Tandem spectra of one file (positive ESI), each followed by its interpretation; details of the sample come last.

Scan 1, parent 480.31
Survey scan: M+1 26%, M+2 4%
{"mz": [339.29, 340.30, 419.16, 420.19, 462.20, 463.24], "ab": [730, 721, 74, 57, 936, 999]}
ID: Best ion formula, uncertain: C23H47NO7P+. The call may need more than this one scan. RT = 86.6 min Energy setting: 35.

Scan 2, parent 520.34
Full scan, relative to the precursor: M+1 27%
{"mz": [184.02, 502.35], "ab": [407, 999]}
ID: Best ion formula, uncertain: C26H51NO7P+. The call may need more than this one scan. RT = 87.1 min Energy setting: 35.

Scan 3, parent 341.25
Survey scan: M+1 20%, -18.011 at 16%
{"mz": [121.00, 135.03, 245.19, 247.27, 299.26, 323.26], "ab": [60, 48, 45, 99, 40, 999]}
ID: Best ion formula, uncertain: C23H33O2+. The call may need more than this one scan. RT = 87.0 min Energy setting: 35.

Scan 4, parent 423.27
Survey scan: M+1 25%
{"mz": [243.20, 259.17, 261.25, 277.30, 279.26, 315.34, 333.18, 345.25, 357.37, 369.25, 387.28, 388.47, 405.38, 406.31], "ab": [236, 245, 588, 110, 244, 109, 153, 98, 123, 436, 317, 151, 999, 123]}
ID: Best ion formula, uncertain: C24H39O6+. The call may need more than this one scan. RT = 86.9 min Energy setting: 35.

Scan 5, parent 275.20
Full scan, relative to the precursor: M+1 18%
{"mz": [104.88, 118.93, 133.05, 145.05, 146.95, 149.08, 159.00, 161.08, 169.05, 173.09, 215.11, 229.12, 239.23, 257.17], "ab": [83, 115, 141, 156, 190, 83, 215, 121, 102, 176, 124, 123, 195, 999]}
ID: Best ion formula, uncertain: C18H27O2+. The call may need more than this one scan. RT = 87.1 min Energy setting: 35.

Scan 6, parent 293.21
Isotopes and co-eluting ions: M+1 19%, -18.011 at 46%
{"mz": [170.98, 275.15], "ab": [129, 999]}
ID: Best ion formula, uncertain: C18H29O3+. The call may need more than this one scan. RT = 86.9 min Energy setting: 35.

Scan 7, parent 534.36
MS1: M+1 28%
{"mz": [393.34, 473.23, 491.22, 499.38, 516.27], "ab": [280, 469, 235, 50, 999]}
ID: Best ion formula, uncertain: C27H53NO7P+. The call may need more than this one scan. RT = 87.2 min Energy setting: 35.

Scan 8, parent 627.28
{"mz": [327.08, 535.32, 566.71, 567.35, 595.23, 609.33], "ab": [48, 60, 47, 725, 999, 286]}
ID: Best ion formula, uncertain: C35H39N4O7+. The call may need more than this one scan. RT = 86.7 min Energy setting: 35.

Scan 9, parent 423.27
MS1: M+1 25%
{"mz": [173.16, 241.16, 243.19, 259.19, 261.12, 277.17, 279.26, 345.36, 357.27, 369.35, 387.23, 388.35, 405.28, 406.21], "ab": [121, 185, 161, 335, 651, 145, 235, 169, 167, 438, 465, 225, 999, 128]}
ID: Best ion formula, uncertain: C24H39O6+. The call may need more than this one scan. RT = 86.9 min Energy setting: 35.

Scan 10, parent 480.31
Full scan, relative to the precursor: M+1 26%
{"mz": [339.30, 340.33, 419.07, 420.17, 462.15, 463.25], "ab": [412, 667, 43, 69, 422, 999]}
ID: Best ion formula, uncertain: C23H47NO7P+. The call may need more than this one scan. RT = 86.5 min Energy setting: 35.

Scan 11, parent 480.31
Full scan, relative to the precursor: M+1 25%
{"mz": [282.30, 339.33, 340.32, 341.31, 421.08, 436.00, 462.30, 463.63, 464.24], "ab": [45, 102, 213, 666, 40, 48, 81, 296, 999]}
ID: Best ion formula, uncertain: C23H47NO7P+. The call may need more than this one scan. RT = 86.7 min Energy setting: 35.

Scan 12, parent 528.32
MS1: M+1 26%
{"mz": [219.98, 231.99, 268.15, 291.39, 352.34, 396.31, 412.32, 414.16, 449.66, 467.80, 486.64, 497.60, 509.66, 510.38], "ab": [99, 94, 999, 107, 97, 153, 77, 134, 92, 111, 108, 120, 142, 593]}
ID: Best ion formula, uncertain: C27H46NO9+. The call may need more than this one scan. RT = 87.1 min Energy setting: 35.

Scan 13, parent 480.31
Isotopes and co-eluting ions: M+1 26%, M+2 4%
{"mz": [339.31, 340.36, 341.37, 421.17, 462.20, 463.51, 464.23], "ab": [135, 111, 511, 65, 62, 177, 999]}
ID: Best ion formula, uncertain: C23H47NO7P+. The call may need more than this one scan. RT = 86.6 min Energy setting: 35.

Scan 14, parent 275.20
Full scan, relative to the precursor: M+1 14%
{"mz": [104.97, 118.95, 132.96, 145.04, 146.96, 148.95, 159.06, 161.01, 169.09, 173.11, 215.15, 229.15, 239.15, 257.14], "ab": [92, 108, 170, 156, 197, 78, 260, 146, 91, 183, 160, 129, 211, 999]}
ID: Best ion formula, uncertain: C18H27O2+. The call may need more than this one scan. RT = 87.0 min Energy setting: 35.

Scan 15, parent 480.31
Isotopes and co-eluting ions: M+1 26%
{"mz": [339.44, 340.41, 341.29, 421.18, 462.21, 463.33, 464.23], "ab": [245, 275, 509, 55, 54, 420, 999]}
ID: Best ion formula, uncertain: C23H47NO7P+. The call may need more than this one scan. RT = 86.5 min Energy setting: 35.

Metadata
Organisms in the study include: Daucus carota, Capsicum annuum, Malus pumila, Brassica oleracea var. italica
Mass spectrometer: LTQ-FT (Thermo Fisher Scientific)
This injection: tissue: stalk and floret; isolate: KDRI2022_SE62_KP002; organism: Brassica oleracea var. italica
Dataset: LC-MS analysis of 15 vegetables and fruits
